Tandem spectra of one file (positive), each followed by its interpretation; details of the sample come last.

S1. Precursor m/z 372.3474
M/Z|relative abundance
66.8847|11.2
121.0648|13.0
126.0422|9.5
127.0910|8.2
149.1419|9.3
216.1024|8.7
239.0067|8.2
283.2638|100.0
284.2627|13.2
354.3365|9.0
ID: Ion formula probably C22H46NO3+. Confidence 0.84. Elutes at 6.8 min.
Annotated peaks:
  354.3365 C22H44NO2+ (H2O lost)
  283.2638 C18H35O2+ (C4H11NO lost)
  121.0648 C8H9O+

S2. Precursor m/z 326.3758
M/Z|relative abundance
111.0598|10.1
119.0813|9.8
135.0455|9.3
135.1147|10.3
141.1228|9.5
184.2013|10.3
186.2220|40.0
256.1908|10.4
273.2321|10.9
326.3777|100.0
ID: Ion formula probably C22H48N+. A better scan would help confirm this. Elutes at 7.1 min.

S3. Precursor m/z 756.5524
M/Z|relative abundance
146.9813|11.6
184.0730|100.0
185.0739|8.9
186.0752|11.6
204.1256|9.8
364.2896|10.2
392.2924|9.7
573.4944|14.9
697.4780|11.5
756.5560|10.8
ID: Probably PC 34:3, C42H78NO8P, as [M+H]+. Confidence 0.74. Elutes at 8.1 min.
Annotated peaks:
  756.5560 C42H79NO8P+ precursor
  697.4780 C39H70O8P+ (C3H9N lost)
  184.0730 C5H15NO4P+

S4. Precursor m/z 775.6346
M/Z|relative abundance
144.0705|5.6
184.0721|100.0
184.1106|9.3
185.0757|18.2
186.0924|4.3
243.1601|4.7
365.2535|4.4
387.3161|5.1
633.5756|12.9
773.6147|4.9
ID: C43H88N2O7P+; most likely C43H87N2O7P as [M+H]+. No structure assigned. Confidence 0.73. Elutes at 8.2 min.
Annotated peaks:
  243.1601 C13H23O4+
  184.0721 C5H15NO4P+

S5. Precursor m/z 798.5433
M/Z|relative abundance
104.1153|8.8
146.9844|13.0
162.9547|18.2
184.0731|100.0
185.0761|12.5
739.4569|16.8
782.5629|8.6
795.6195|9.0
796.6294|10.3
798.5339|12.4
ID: Ion formula probably C47H77NO7P+. Elutes at 8.8 min.
Annotated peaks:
  798.5339 C47H77NO7P+ precursor
  184.0731 C5H15NO4P+
  146.9844 C4H4O4P+

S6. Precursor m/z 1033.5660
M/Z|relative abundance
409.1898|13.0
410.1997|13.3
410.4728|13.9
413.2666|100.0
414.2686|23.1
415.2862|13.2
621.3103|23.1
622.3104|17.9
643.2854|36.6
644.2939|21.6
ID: Formula: undetermined. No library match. Elutes at 9.0 min.

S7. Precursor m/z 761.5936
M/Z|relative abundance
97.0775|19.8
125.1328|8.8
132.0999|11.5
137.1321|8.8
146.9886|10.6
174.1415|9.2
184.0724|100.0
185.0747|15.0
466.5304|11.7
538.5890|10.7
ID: Fragments with one fitting formula: 137.1321 C10H17+, 125.1328 C9H17+. Formula: undetermined. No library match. Elutes at 11.2 min.

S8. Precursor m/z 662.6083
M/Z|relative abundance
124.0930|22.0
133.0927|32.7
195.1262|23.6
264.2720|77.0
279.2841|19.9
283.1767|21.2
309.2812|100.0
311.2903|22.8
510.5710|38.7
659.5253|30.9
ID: Ion formula probably C42H80NO4+. Much of the strong signal is not assigned to this ion. Elutes at 11.3 min.

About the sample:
Study organism: Pseudomonas aeruginosa group
Instrument: maXis
Sample: material: sputum culture in artificial CF medium; setting: pH 6.5; health: cystic fibrosis
Study: WinCF pH Experiments
